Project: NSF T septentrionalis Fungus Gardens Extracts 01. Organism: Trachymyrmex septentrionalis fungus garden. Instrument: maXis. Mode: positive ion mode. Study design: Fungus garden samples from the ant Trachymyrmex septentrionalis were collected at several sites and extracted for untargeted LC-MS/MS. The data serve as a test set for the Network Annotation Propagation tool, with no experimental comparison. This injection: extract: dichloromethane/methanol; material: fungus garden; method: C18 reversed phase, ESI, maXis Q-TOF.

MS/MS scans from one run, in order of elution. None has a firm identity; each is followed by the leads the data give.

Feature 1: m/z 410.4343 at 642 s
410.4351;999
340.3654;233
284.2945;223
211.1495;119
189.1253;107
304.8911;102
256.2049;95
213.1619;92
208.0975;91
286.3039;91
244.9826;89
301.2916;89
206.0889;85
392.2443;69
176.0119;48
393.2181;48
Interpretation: Best ion formula, uncertain: C27H56NO+. This scan alone may not settle the call.

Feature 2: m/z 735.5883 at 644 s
391.2585;999 [C22H35N2O4+]
735.5892;391 [C43H79N2O7+ (precursor)]
521.3920;316 [C30H53N2O5+]
392.2594;290
409.2688;284 [C22H37N2O5+]
279.1352;156
251.1355;120
733.5388;112
733.4114;91
522.4037;86
364.2623;84 [C25H34NO+]
539.4226;82
624.4139;79
257.1218;78
496.3574;74
653.5477;67
494.4030;64 [C26H56NO7+]
732.5162;62
Interpretation: Best ion formula, uncertain: C43H79N2O7+.

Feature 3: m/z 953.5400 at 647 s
563.2298;999
619.2927;506
564.2279;434 [C35H31N3NaO3+]
731.4191;423
675.3509;393
676.3618;360
732.4200;265
217.1008;151 [C17H13+]
565.2401;150 [C31H34N4NaO5+]
679.3668;135
826.4177;128
620.3124;114
415.1756;107
675.2919;94
416.1819;91
677.3525;88
472.2292;77 [C24H35NNaO7+]
496.2423;77
Interpretation: Best ion formula, uncertain: C56H74N4NaO8+. This ion alone may not settle the call.

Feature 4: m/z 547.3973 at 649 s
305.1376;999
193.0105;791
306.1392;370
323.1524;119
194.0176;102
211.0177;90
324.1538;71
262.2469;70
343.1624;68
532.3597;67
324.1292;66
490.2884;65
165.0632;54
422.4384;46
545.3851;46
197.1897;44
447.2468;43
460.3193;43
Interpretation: Ion formula C33H55O6+; adduct and structure open. This scan alone may not settle the call. Some main peaks are unassigned, so the spectrum may be mixed.

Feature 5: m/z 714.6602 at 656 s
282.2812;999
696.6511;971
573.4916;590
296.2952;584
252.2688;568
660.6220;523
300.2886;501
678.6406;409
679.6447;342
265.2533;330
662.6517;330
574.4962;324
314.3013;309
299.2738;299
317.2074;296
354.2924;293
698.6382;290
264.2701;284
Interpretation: Ion formula C43H88NO6+; adduct and structure open. This scan alone may not settle the call.

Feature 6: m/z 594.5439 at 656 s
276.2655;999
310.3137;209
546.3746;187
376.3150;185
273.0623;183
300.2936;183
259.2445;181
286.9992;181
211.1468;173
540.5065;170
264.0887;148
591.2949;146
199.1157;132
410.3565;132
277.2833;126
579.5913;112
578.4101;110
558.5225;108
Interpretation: Best ion formula, uncertain: C37H72NO4+. Some main peaks are unassigned, so the spectrum may be mixed.

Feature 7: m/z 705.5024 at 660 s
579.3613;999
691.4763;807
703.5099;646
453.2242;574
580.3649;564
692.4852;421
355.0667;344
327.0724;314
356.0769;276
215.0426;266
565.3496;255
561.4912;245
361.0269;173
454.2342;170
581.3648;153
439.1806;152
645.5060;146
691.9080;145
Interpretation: Best ion formula, uncertain: C45H70O4P+. This scan alone may not settle the call.

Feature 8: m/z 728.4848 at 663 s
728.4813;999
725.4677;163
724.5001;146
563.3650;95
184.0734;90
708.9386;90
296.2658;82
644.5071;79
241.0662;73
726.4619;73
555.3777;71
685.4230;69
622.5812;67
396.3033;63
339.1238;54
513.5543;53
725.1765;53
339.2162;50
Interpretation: Best ion formula, uncertain: C39H71NO9P+.

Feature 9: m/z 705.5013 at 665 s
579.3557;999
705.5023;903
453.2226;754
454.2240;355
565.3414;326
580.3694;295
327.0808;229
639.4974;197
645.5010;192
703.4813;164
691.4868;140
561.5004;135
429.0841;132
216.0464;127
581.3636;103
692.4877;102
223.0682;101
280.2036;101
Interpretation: Best ion formula, uncertain: C45H70O4P+. This scan alone may not settle the call.

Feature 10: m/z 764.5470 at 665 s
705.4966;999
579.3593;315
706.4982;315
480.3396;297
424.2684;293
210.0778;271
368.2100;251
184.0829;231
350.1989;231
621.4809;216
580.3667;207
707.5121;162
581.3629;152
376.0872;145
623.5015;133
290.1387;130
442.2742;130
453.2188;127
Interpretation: Best ion formula, uncertain: C40H79NO10P+. This scan alone may not settle the call.

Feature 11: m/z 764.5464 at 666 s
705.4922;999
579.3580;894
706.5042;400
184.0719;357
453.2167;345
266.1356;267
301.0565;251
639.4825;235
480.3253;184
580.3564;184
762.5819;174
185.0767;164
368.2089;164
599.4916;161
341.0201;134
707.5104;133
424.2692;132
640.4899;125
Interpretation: Best ion formula, uncertain: C40H79NO10P+. This scan alone may not settle the call.

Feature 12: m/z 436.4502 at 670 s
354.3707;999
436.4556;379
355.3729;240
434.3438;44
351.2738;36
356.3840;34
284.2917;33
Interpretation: Ion formula C29H58NO+; adduct and structure open. This scan alone may not settle the call.

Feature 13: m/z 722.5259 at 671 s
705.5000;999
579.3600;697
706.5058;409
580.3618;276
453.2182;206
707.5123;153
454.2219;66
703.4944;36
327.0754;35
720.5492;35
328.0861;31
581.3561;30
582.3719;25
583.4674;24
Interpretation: Neutral losses: NH3 to 705.5000. Tentative formulas, best first: C47H68N3O3+ (71% of fragment height). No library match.

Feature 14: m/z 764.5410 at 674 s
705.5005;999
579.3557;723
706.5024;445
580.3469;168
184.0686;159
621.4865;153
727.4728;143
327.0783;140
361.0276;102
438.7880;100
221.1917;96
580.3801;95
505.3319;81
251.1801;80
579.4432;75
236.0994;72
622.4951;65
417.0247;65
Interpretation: Best ion formula, uncertain: C40H79NO10P+. This scan alone may not settle the call.

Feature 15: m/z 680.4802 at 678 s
551.3300;999 [C34H48O4P+]
495.2677;462 [C30H40O4P+]
607.3923;416 [C38H56O4P+ (C4H11N lost)]
496.2702;196
553.3437;182 [C34H50O4P+]
552.3293;172
608.4002;165 [C38H57O4P+•]
609.4032;133 [C38H58O4P+ (C4H9N lost)]
663.4529;111 [C42H64O4P+ (NH3 lost)]
664.4611;66
327.1797;50
497.2752;49
439.1967;46
437.7147;42
440.2357;42 [C26H35NO3P+]
516.2633;39
325.3129;38
376.3192;38
Interpretation: [M+NH4]+ of C42H63O4P, probably Tris(2,4-di-tert-butylphenyl)phosphate, CC(C)(C)c1ccc(OP(=O)(Oc2ccc(C(C)(C)C)cc2C(C)(C)C)Oc2ccc(C(C)(C)C)cc2C(C)(C)C)c(C(C)(C)C)c1.
Ranked candidates for C42H63O4P [M+NH4]+: Tris(2,4-di-tert-butylphenyl)phosphate, CC(C)(C)c1ccc(OP(=O)(Oc2ccc(C(C)(C)C)cc2C(C)(C)C)Oc2ccc(C(C)(C)C)cc2C(C)(C)C)c(C(C)(C)C)c1 0.77; not listed 0.23

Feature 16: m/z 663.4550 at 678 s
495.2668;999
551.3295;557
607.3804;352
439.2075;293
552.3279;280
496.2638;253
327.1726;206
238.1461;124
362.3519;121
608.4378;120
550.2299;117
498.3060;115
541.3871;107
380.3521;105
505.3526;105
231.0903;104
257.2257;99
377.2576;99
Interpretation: Likely formula C42H63O4P ([M+H]+, ion C42H64O4P+).

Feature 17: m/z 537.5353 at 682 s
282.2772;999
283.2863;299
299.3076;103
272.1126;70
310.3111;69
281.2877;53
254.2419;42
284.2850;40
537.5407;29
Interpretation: Likely formula C34H68N2O2 ([M+H]+, ion C34H69N2O2+).

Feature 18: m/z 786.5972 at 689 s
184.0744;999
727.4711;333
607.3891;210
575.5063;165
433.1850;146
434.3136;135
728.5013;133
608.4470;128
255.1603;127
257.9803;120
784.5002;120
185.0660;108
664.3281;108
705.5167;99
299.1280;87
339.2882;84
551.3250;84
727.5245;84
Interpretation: Best ion formula, uncertain: C44H85NO8P+.

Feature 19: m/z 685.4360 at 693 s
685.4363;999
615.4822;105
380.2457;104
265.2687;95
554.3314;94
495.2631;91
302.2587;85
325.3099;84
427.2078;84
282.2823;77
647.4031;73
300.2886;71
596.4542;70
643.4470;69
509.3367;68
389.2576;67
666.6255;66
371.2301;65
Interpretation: Ion formula C42H63NaO4P+; adduct and structure open. This ion alone may not settle the call.

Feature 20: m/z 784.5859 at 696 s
184.0751;999 [C12H10NO+]
727.4833;139
575.4949;138
723.4911;115
599.4948;91
624.9573;89
350.1295;86
554.8629;77
671.4485;75
214.1259;74
782.8663;72
599.7001;64
597.4786;62
729.4625;59
289.1786;58 [C18H25O3+]
664.4608;58
704.6781;58
739.4614;58
Interpretation: Likely formula C44H82NO8P ([M+H]+, ion C44H83NO8P+).

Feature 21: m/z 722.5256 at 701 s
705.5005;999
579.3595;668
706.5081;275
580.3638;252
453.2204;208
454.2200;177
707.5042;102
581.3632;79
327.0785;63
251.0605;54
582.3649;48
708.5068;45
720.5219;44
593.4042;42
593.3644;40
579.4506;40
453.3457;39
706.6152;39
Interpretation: Neutral losses: NH3 to 705.5005. Tentative formulas, best first: C47H68N3O3+ (67% of fragment height). Assuming C47H68N3O3+: fragment formulas: 705.5005 C47H65N2O3+, 579.3595 C38H47N2O3+. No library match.

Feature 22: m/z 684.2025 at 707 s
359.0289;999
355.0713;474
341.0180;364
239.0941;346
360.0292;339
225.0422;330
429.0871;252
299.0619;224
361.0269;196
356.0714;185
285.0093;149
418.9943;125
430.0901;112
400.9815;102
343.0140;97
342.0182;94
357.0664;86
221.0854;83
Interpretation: Reads as siloxane background ion.

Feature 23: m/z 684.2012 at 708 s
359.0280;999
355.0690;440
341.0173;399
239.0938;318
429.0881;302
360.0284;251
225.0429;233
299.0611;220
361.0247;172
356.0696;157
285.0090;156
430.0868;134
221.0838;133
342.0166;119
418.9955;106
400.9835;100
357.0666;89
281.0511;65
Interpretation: Reads as siloxane background ion.

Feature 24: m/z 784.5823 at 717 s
184.0751;999 [C12H10NO+]
554.3630;185
263.0867;136
185.0754;131
679.4471;124
355.0788;122
612.4002;116 [C33H59NO7P+]
727.4592;110
487.3413;104
309.2879;100
467.8121;99
756.5209;95
741.5227;92
640.9192;90
226.0640;89
742.5078;86
520.3388;85 [C26H51NO7P+]
725.4203;85
Interpretation: Probably PC 36:3, C44H82NO8P, as [M+H]+.
